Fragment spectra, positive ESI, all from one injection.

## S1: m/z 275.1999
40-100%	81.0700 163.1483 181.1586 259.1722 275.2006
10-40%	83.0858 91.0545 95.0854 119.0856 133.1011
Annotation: Composition C18H27O2+; not identified further. May be an in-source fragment. Observed at 4.1 min.
Fragment ions: m/z 81.0700 C6H9+ | m/z 83.0858 C6H11+ | m/z 91.0545 C7H7+ | m/z 95.0854 C7H11+ | m/z 119.0856 C9H11+ | m/z 133.1011 C10H13+ | m/z 163.1483 C12H19+ | m/z 181.1586 C12H21O+ (C6H6O lost) | m/z 275.2006 C18H27O2+ precursor

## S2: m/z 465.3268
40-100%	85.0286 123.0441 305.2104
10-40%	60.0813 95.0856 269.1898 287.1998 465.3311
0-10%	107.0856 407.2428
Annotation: Low-mass fragments fit 107.0856 C8H11+, 95.0856 C7H11+, 85.0286 C4H5O2+, 60.0813 C3H10N+. Often a marker: 85.0286 (the acylcarnitine marker); isomers are possible. Formula: undetermined. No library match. Observed at 4.1 min.

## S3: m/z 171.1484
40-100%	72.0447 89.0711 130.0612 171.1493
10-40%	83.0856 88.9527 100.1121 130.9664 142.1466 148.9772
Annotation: Ion C9H19N2O+, likely [M+H]+ of C9H18N2O; structure open. Observed at 4.2 min.
Fragment ions: m/z 72.0447 C3H6NO+ (C6H13N lost) | m/z 83.0856 C6H11+ (C3H8N2O lost) | m/z 89.0711 C3H9N2O+ (C6H10 lost) | m/z 100.1121 C6H14N+ (C3H5NO lost) | m/z 171.1493 C9H19N2O+ precursor

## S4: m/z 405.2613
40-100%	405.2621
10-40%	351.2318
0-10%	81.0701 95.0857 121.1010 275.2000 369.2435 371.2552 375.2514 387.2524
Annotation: Ion C24H37O5+, likely [M+H]+ of C24H36O5; structure open. Class: Steroids and steroid derivatives. A better scan would help confirm this. Observed at 4.1 min.
Fragment ions: m/z 81.0701 C6H9+ | m/z 95.0857 C7H11+ | m/z 121.1010 C9H13+ | m/z 275.2000 C18H27O2+ | m/z 351.2318 C24H31O2+ (3 H2O lost) | m/z 369.2435 C24H33O3+ (2 H2O lost) | m/z 375.2514 C23H35O4+ (CH2O lost) | m/z 387.2524 C24H35O4+ (H2O lost) | m/z 405.2621 C24H37O5+ precursor
Candidates for C24H36O5 [M+H]+, with the chance of each: 6,7-diketolithocholic acid, CC(CCC(=O)O)C1CCC2C3C(=O)C(=O)C4CC(O)CCC4(C)C3CCC12C 4% | CC(CCC(=O)O)C1CCC2C3CCC4CC(O)C(=O)C(=O)C4(C)C3CCC12C 3% | 2beta,3beta-Dihydroxy-6-oxo-5alpha-chol-7-en-24-oic acid, CC(CCC(=O)O)C1CCC2C3=CC(=O)C4CC(O)C(O)CC4(C)C3CCC21C 3% | something else 90%

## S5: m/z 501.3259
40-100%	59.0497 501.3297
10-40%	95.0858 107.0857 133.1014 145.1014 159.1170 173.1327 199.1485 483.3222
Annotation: Low-mass fragments fit 173.1327 C13H17+, 159.1170 C12H15+, 145.1014 C11H13+, 133.1014 C10H13+, 107.0857 C8H11+, 95.0858 C7H11+, 59.0497 C3H7O+. Formula: undetermined. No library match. Observed at 4.1 min.

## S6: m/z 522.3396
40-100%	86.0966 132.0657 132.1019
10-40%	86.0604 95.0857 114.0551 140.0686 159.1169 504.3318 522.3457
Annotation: Precursor loses H2O to 504.3318. Candidate ion formulas, none certain: C29H48NO7+ (score 0.62, explains 91%). Assuming C29H48NO7+: main product ions: 504.3318 C29H46NO6+, 159.1169 C12H15+, 132.1019 C6H14NO2+, 132.0657 C5H10NO3+, 114.0551 C5H8NO2+, 95.0857 C7H11+, 86.0966 C5H12N+, 86.0604 C4H8NO+. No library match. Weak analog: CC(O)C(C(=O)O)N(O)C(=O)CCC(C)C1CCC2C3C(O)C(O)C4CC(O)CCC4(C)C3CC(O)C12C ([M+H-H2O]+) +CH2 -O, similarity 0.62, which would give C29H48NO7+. Observed at 4.1 min.

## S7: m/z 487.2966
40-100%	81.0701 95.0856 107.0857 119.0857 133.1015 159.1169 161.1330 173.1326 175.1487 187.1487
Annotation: Low-mass fragments fit 173.1326 C13H17+, 161.1330 C12H17+, 159.1169 C12H15+, 133.1015 C10H13+, 119.0857 C9H11+, 107.0857 C8H11+, 95.0856 C7H11+, 81.0701 C6H9+. Formula: undetermined. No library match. Observed at 4.2 min.

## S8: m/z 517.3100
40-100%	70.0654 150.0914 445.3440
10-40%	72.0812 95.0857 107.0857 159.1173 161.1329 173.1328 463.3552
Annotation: Low-mass fragments fit 173.1328 C13H17+, 161.1329 C12H17+, 159.1173 C12H15+, 107.0857 C8H11+, 95.0857 C7H11+, 72.0812 C4H10N+, 70.0654 C4H8N+. Often a marker: 70.0654 (proline immonium); isomers are possible. Candidate ion formulas, none certain: C29H45N2O4S+ (score 0.13, explains 91%). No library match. Observed at 4.2 min.

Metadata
Species: Mus musculus
MS platform: Q Exactive
Material: feces
Strain: C57BL/6N
Method: C18 UHPLC, Q Exactive, positive mode
Project: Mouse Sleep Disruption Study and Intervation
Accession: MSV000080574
